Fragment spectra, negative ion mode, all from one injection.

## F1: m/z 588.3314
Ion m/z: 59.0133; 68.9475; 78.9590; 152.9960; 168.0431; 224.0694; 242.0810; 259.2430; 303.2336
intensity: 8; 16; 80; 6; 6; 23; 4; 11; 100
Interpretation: Likely the lipid LPC 20:4 (C28H50NO7P, [M+HCOO]-).
Peaks: 59.0133 C2H3O2-; 78.9590 O3P-; 152.9960 C3H6O5P-; 168.0431 C4H11NO4P-; 224.0694 C7H15NO5P-; 259.2430 C19H31-; 303.2336 C20H31O2-

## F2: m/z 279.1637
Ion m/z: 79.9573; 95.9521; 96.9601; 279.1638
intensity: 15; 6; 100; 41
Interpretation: Probably not a sample metabolite as such: calcium adduct ion, CaC15H27O2-.

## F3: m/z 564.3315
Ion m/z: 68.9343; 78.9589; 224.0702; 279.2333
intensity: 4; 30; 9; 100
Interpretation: C27H51NO9P-; most likely C26H50NO7P as [M+HCOO]-. No structure assigned. Likely class: Glycerophospholipids.
Peaks: 78.9589 O3P-; 224.0702 C7H15NO5P-; 279.2333 C18H31O2-

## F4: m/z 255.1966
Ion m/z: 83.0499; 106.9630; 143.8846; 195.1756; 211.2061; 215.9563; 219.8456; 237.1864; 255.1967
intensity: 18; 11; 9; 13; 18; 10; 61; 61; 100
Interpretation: The ion is C15H27O3-.
Peaks: 83.0499 C5H7O- (loss of C10H20O2); 195.1756 C13H23O- (loss of C2H4O2); 211.2061 C14H27O- (loss of CO2); 237.1864 C15H25O2- (loss of H2O); 255.1967 C15H27O3- precursor

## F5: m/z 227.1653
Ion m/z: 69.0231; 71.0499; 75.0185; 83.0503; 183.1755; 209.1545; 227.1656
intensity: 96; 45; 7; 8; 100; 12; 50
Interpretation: C13H23O3-; most likely C13H24O3 as [M-H]-. No structure assigned.
Peaks: 71.0499 C4H7O- (loss of C9H16O2); 83.0503 C5H7O- (loss of C8H16O2); 183.1755 C12H23O- (loss of CO2); 209.1545 C13H21O2- (loss of H2O); 227.1656 C13H23O3- precursor
Structure candidates for C13H24O3 [M-H]-, most likely first: 17% 11-oxotridecanoic acid, CCC(=O)CCCCCCCCCC(=O)O; 7% Tridecanoic acid, 13-oxo-, O=CCCCCCCCCCCCC(=O)O; 6% 12-keto tridecanoic acid, CC(=O)CCCCCCCCCCC(=O)O; 70% none of these

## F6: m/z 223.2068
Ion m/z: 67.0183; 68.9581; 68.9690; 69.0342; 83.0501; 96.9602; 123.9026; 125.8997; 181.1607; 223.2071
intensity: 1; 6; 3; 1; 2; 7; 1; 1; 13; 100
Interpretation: Tentative composition C15H27O-.

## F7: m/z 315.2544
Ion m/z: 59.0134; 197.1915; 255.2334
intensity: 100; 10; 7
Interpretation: C18H35O4-; most likely C18H36O4 as [M-H]-. No structure assigned. Likely class: Fatty Acyls.
Peaks: 59.0134 C2H3O2-; 197.1915 C13H25O- (loss of C5H10O3); 255.2334 C16H31O2- (loss of C2H4O2)
Structure candidates for C18H36O4 [M-H]-, most likely first: 17% 3,17-dihydroxyoctadecanoic acid, CC(O)CCCCCCCCCCCCCC(O)CC(=O)O; 11% CCCCCCCCCCCCC(O)CCC(O)CC(=O)O (in silico); 5% 3,18-dihydroxyoctadecanoate, O=C(O)CC(O)CCCCCCCCCCCCCCCO; 4% 3,9-dihydroxyoctadecanoic acid, CCCCCCCCCC(O)CCCCCC(O)CC(=O)O; 63% none of these

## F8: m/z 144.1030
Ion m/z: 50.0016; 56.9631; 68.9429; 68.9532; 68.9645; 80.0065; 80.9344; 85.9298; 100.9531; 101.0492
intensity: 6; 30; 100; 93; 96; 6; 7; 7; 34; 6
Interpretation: C7H14NO2-; most likely C7H15NO2 as [M-H]-. No structure assigned. Some main peaks are unassigned, so the spectrum may be mixed.

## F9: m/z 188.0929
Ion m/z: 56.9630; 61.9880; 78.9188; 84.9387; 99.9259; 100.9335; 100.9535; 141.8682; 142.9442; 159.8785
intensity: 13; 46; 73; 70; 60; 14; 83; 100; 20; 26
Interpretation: Tentative composition C8H14NO4-. This spectrum alone may not be enough to confirm it. Some main peaks are unassigned, so the spectrum may be mixed.

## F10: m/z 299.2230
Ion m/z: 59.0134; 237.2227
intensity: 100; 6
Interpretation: C17H31O4-; most likely C17H32O4 as [M-H]-. No structure assigned.
Peaks: 59.0134 C2H3O2-; 237.2227 C16H29O- (loss of CH2O3)
Structure candidates for C17H32O4 [M-H]-, most likely first: 5% 4,6-diethyl-3,6-dihydroxy-8-methyldodec-4-enoic acid, CCCCC(C)CC(O)(C=C(CC)C(O)CC(=O)O)CC; 3% 3-acetyloxypentadecanoic acid, CCCCCCCCCCCCC(CC(=O)O)OC(C)=O; 3% 3-acetyloxy-13-methyltetradecanoic acid, CC(=O)OC(CCCCCCCCCC(C)C)CC(=O)O; 89% none of these

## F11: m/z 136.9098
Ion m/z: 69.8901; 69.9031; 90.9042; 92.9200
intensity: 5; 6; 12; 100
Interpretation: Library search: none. Formula: undetermined. Neutral losses: CO2 to 92.9200, CH2O2 to 90.9042.

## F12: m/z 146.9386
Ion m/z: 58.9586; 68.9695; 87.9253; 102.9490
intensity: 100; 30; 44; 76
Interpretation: Likely inorganic or metal-containing ion.

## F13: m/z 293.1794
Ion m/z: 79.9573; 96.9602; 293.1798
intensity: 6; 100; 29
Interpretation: Tentatively Myristyl sulfate, CCCCCCCCCCCCCCOS(=O)(=O)O or a related isomer (C14H30O4S, [M-H]-). Likely class: Organic sulfuric acids and derivatives.
Peaks: 96.9602 HO4S- (loss of C14H28); 293.1798 C14H29O4S- precursor
Structure candidates for C14H30O4S [M-H]-, most likely first: 50% Myristyl sulfate, CCCCCCCCCCCCCCOS(=O)(=O)O; 11% sodium-tetradecyl-sulfate, CCCCC(CC)CCC(CC(C)C)OS(=O)(=O)O; 39% none of these

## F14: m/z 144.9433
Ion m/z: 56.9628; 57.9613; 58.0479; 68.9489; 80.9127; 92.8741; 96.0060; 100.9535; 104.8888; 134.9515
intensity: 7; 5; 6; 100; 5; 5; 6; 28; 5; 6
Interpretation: Likely inorganic or metal-containing ion.

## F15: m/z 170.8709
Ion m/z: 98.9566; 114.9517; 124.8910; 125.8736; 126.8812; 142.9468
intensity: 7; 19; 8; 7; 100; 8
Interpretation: Likely inorganic or metal-containing ion.

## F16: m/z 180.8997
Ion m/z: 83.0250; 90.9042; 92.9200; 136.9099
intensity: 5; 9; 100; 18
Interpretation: Likely inorganic or metal-containing ion.

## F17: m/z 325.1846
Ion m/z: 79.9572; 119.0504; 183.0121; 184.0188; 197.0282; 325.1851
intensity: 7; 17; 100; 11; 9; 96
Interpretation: Tentatively 4-dodecan-6-ylbenzenesulfonic acid, CCCCCCC(CCCCC)c1ccc(S(=O)(=O)O)cc1 or a related isomer (C18H30O3S, [M-H]-). Likely class: Benzene and substituted derivatives.
Peaks: 119.0504 C8H7O-; 183.0121 C8H7O3S- (loss of C10H22); 197.0282 C9H9O3S- (loss of C9H20); 325.1851 C18H29O3S- precursor
Structure candidates for C18H30O3S [M-H]-, most likely first: 30% 4-dodecan-3-ylbenzenesulfonic acid, CCCCCCCCCC(CC)c1ccc(S(=O)(=O)O)cc1; 9% 4-dodecan-2-ylbenzenesulfonic acid, CCCCCCCCCCC(C)c1ccc(S(=O)(=O)O)cc1; 3% 4-dodecan-6-ylbenzenesulfonic acid, CCCCCCC(CCCCC)c1ccc(S(=O)(=O)O)cc1; 3% 4-(4,6,8-trimethylnonan-3-yl)benzenesulfonic acid, CCC(c1ccc(S(=O)(=O)O)cc1)C(C)CC(C)CC(C)C; 55% none of these

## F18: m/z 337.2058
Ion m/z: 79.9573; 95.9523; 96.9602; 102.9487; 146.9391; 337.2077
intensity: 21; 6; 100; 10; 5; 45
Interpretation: Likely 2-tetradecoxyethyl hydrogen sulfate, CCCCCCCCCCCCCCOCCOS(=O)(=O)O or a close isomer (C16H34O5S, [M-H]-). Likely class: Organic sulfuric acids and derivatives.
Peaks: 96.9602 HO4S-; 337.2077 C16H33O5S- precursor
Structure candidates for C16H34O5S [M-H]-, most likely first: 79% 2-tetradecoxyethyl hydrogen sulfate, CCCCCCCCCCCCCCOCCOS(=O)(=O)O; 21% none of these

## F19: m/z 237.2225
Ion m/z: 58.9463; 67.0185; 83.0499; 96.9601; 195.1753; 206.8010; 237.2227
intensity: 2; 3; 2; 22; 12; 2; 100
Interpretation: C16H29O-; most likely C16H30O as [M-H]-. No structure assigned.

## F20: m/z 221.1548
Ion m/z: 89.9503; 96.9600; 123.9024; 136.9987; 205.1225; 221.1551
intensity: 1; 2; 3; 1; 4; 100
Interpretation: C14H21O2-; most likely C14H22O2 as [M-H]-. No structure assigned.

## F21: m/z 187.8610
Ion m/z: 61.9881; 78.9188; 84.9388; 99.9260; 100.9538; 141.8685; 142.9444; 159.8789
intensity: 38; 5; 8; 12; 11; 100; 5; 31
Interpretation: Likely inorganic or metal-containing ion.

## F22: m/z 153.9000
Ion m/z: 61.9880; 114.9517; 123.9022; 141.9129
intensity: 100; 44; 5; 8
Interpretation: Likely inorganic or metal-containing ion.

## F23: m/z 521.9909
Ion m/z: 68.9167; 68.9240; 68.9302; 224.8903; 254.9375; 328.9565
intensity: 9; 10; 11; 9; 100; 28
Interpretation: Likely inorganic or metal-containing ion.

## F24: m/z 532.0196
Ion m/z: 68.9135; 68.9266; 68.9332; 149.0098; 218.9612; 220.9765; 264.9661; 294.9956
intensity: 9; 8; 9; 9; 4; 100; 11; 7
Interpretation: Likely inorganic or metal-containing ion.

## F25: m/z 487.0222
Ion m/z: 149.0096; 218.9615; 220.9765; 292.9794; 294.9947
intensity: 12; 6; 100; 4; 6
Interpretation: Likely inorganic or metal-containing ion.

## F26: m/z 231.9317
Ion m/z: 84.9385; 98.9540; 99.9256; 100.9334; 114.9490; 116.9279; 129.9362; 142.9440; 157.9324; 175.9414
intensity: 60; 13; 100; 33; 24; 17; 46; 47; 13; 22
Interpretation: Likely inorganic or metal-containing ion.

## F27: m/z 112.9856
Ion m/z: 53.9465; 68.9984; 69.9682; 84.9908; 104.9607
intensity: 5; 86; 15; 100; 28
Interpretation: [M-H]- of C2HF3O2; best candidate, uncertain: Trifluoroacetic acid, O=C(O)C(F)(F)F.

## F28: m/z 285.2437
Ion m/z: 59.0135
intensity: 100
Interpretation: C17H33O3-; most likely C17H34O3 as [M-H]-. No structure assigned.
Peaks: 59.0135 C2H3O2-

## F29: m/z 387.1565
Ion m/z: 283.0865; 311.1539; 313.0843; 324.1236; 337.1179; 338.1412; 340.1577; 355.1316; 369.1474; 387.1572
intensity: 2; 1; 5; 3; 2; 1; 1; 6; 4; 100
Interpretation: C20H23N2O6-; most likely C20H24N2O6 as [M-H]-. No structure assigned.

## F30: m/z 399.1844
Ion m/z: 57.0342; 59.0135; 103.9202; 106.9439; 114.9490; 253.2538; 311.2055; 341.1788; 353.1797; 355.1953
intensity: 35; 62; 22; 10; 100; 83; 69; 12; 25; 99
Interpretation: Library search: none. Formula: undetermined. Neutral losses: CO2 to 355.1953, CH2O2 to 353.1797.
